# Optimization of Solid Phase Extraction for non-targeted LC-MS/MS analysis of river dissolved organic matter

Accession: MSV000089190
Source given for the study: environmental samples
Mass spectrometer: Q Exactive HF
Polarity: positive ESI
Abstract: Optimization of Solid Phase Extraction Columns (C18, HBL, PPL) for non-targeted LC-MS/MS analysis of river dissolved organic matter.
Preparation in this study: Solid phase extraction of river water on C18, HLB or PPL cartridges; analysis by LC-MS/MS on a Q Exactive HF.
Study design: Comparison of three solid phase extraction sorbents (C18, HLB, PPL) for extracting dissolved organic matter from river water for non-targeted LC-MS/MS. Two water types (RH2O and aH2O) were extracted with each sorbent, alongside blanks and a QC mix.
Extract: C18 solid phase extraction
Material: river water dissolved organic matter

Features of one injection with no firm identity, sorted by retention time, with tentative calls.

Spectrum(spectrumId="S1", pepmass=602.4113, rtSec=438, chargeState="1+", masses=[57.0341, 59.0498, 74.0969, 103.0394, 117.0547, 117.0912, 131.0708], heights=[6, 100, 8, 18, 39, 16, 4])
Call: C28H60NO12+; most likely C28H56O12 as [M+NH4]+. No structure assigned.
Ranked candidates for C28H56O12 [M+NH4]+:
CCCCOCCOCCOCCOCCOCCOCCOCCOCCOCCOCC(=O)OC(C)(C)C 6%
CCCCCCCOCCOCCOCCOCCOCCOCCOCCOCCOCCOCC(=O)OC 5%
none of these 89%
Peak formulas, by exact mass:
m/z 117.0912 C6H13O2+
m/z 117.0547 C5H9O3+
m/z 103.0394 C4H7O3+
m/z 59.0498 C3H7O+
m/z 57.0341 C3H5O+

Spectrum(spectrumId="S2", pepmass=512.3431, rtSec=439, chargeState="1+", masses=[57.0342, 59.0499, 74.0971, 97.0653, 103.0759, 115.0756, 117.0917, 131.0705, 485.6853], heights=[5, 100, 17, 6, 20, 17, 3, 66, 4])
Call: Best ion formula, uncertain: C24H50NO10+.
Peak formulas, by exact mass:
m/z 131.0705 C6H11O3+
m/z 115.0756 C6H11O2+
m/z 103.0759 C5H11O2+
m/z 97.0653 C6H9O+
m/z 59.0499 C3H7O+
m/z 57.0342 C3H5O+

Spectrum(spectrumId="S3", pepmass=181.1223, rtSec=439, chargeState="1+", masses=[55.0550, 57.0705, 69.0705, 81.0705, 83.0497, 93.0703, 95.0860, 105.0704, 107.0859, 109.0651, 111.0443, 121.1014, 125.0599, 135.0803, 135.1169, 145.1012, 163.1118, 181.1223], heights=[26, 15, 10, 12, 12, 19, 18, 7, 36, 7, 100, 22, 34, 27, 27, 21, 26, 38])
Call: C11H17O2+; most likely C11H16O2 as [M+H]+. No structure assigned.
Peak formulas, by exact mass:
m/z 181.1223 C11H17O2+ precursor
m/z 163.1118 C11H15O+ loss of H2O
m/z 145.1012 C11H13+ loss of 2 H2O
m/z 135.1169 C10H15+ loss of CH2O2
m/z 135.0803 C9H11O+ loss of C2H6O
m/z 125.0599 C7H9O2+ loss of C4H8
m/z 121.1014 C9H13+ loss of C2H4O2
m/z 111.0443 C6H7O2+ loss of C5H10
m/z 109.0651 C7H9O+ loss of C4H8O
m/z 107.0859 C8H11+ loss of C3H6O2
m/z 105.0704 C8H9+ loss of C3H8O2
m/z 95.0860 C7H11+ loss of C4H6O2
m/z 93.0703 C7H9+ loss of C4H8O2
m/z 83.0497 C5H7O+ loss of C6H10O
m/z 81.0705 C6H9+ loss of C5H8O2
m/z 69.0705 C5H9+ loss of C6H8O2
m/z 57.0705 C4H9+ loss of C7H8O2
m/z 55.0550 C4H7+ loss of C7H10O2

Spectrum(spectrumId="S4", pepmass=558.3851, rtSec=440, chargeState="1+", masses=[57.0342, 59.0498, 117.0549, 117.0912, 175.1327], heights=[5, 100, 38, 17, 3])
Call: C26H56NO11+; most likely C26H52O11 as [M+NH4]+. No structure assigned.
Ranked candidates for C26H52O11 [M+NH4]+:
CC(O)COC(C)COC(C)COC(C)COC(C)COC(C)COC(C)COC(C)COCC(=O)O (in silico) 11%
CC(CO)OCC(C)OCC(C)OCC(C)OCC(C)OCC(C)OCC(C)OCC(C)OCC(=O)O (in silico) 3%
none of these 86%
Peak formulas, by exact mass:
m/z 117.0912 C6H13O2+
m/z 117.0549 C5H9O3+
m/z 59.0498 C3H7O+
m/z 57.0342 C3H5O+

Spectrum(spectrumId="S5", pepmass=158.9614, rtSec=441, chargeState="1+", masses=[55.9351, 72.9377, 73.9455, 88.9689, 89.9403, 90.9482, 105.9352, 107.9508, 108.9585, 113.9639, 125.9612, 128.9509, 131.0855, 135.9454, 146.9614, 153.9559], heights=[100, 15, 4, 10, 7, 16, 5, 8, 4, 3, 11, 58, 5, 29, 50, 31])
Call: Reads as inorganic or metal-containing ion.

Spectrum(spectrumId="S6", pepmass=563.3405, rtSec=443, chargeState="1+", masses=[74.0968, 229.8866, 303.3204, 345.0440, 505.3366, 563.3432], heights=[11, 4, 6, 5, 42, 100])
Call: C26H52NaO11+; most likely C26H52O11 as [M+Na]+. No structure assigned. Another ion of the same compound would help confirm this.

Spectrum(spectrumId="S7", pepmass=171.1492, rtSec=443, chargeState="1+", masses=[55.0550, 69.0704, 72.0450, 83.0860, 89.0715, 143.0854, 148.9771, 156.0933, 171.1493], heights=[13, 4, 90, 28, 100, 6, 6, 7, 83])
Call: C9H19N2O+; most likely C9H18N2O as [M+H]+. No structure assigned.
Ranked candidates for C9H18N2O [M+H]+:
3-Cyclohexyl-1,1-dimethylurea, CN(C)C(=O)NC1CCCCC1 24%
none of these 76%
Peak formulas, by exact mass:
m/z 171.1493 C9H19N2O+ precursor
m/z 89.0715 C3H9N2O+ loss of C6H10
m/z 83.0860 C6H11+ loss of C3H8N2O
m/z 72.0450 C3H6NO+ loss of C6H13N
m/z 69.0704 C5H9+ loss of C4H10N2O
m/z 55.0550 C4H7+ loss of C5H12N2O

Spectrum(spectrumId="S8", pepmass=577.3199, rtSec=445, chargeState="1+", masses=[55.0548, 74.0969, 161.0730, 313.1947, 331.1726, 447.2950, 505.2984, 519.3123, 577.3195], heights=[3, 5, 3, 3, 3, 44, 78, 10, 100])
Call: C26H50NaO12+; most likely C26H50O12 as [M+Na]+. No structure assigned.
Ranked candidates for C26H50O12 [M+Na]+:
CCCCCCC(=O)OCCOCCOCCOCCOCCOCCOCCOCCOCCC(=O)O 10%
CCCCCCCC(=O)OCCOCCOCCOCCOCCOCCOCCOCCOCC(=O)O 3%
none of these 87%
Peak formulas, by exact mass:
m/z 577.3195 C26H50NaO12+ precursor
m/z 505.2984 C23H46NaO10+ loss of C3H4O2
m/z 447.2950 C23H43O8+ loss of C3H7NaO4
m/z 331.1726 C14H28NaO7+

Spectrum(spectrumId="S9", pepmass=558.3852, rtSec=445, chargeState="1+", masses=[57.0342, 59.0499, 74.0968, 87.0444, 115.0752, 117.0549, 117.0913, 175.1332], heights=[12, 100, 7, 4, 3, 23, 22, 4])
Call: C26H56NO11+; most likely C26H52O11 as [M+NH4]+. No structure assigned.
Ranked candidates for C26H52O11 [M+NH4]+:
CC(O)COC(C)COC(C)COC(C)COC(C)COC(C)COC(C)COC(C)COCC(=O)O (in silico) 11%
CC(CO)OCC(C)OCC(C)OCC(C)OCC(C)OCC(C)OCC(C)OCC(C)OCC(=O)O (in silico) 3%
none of these 86%
Peak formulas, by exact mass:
m/z 175.1332 C9H19O3+
m/z 117.0913 C6H13O2+
m/z 117.0549 C5H9O3+
m/z 87.0444 C4H7O2+
m/z 59.0499 C3H7O+
m/z 57.0342 C3H5O+

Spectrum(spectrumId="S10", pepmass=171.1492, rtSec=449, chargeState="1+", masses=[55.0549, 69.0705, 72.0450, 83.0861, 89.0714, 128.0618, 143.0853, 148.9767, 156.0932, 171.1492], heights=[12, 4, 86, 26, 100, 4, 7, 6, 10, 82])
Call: C9H19N2O+; most likely C9H18N2O as [M+H]+. No structure assigned.
Ranked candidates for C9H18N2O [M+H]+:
3-Cyclohexyl-1,1-dimethylurea, CN(C)C(=O)NC1CCCCC1 24%
none of these 76%
Peak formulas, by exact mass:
m/z 171.1492 C9H19N2O+ precursor
m/z 89.0714 C3H9N2O+ loss of C6H10
m/z 83.0861 C6H11+ loss of C3H8N2O
m/z 72.0450 C3H6NO+ loss of C6H13N
m/z 55.0549 C4H7+ loss of C5H12N2O

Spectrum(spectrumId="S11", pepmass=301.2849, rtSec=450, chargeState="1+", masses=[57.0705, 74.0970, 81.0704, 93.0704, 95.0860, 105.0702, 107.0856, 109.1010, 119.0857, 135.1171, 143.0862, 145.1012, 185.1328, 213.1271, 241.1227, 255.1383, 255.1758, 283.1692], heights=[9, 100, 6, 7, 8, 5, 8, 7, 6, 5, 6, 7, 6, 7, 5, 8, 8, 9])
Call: Best ion formula, uncertain: C17H37N2O2+. This scan alone may not settle the call.
Peak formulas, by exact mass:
m/z 145.1012 C11H13+ loss of C6H24N2O2
m/z 135.1171 C10H15+ loss of C7H22N2O2
m/z 119.0857 C9H11+ loss of C8H26N2O2
m/z 109.1010 C8H13+ loss of C9H24N2O2
m/z 107.0856 C8H11+ loss of C9H26N2O2
m/z 105.0702 C8H9+ loss of C9H28N2O2
m/z 95.0860 C7H11+
m/z 93.0704 C7H9+
m/z 81.0704 C6H9+
m/z 74.0970 C4H12N+
m/z 57.0705 C4H9+

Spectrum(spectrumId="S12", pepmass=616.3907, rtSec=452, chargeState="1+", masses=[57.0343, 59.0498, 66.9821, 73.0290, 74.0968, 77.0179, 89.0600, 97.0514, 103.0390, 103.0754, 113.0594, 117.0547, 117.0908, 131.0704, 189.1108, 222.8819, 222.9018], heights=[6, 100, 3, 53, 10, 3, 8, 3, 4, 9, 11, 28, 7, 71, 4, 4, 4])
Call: C28H58NO13+; most likely C28H54O13 as [M+NH4]+. No structure assigned.
Ranked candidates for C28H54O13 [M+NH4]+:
CCOC(=O)CCOCCOCCOCCOCCOCCOCCOCCOCCOCCC(=O)OC(C)(C)C 24%
none of these 76%
Peak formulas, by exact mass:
m/z 131.0704 C6H11O3+
m/z 117.0908 C6H13O2+
m/z 117.0547 C5H9O3+
m/z 113.0594 C6H9O2+
m/z 103.0754 C5H11O2+
m/z 103.0390 C4H7O3+
m/z 89.0600 C4H9O2+
m/z 73.0290 C3H5O2+
m/z 59.0498 C3H7O+
m/z 57.0343 C3H5O+

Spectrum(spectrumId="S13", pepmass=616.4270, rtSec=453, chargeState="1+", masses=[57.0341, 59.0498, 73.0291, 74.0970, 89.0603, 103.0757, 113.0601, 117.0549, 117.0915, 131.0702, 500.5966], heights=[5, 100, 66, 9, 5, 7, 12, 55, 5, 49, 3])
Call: C29H62NO12+; most likely C29H58O12 as [M+NH4]+. No structure assigned.
Peak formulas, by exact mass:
m/z 131.0702 C6H11O3+
m/z 117.0915 C6H13O2+
m/z 117.0549 C5H9O3+
m/z 113.0601 C6H9O2+
m/z 103.0757 C5H11O2+
m/z 89.0603 C4H9O2+
m/z 73.0291 C3H5O2+
m/z 59.0498 C3H7O+
m/z 57.0341 C3H5O+

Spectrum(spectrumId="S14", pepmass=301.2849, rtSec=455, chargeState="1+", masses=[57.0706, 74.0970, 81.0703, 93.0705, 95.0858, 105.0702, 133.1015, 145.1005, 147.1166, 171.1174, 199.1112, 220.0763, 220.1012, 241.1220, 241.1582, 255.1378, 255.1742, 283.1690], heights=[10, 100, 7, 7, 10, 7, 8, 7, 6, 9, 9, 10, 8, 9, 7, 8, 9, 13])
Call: Best ion formula, uncertain: C17H37N2O2+.
Peak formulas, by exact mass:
m/z 147.1166 C11H15+ loss of C6H22N2O2
m/z 145.1005 C11H13+ loss of C6H24N2O2
m/z 133.1015 C10H13+ loss of C7H24N2O2
m/z 105.0702 C8H9+ loss of C9H28N2O2
m/z 95.0858 C7H11+
m/z 93.0705 C7H9+
m/z 81.0703 C6H9+
m/z 74.0970 C4H12N+
m/z 57.0706 C4H9+

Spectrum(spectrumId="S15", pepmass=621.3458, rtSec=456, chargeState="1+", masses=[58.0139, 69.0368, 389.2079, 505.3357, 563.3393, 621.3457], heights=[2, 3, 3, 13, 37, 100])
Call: Best ion formula, uncertain: C28H54NaO13+.
Ranked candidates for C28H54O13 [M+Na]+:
CCCCCCCCOCCOCCOCCOCCOCCOCCOCCOCCOC(=O)COCC(=O)O (in silico) 15%
none of these 85%
Peak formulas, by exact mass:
m/z 621.3457 C28H54NaO13+ precursor
m/z 563.3393 C26H52NaO11+ loss of C2H2O2
m/z 505.3357 C24H50NaO9+ loss of C4H4O4
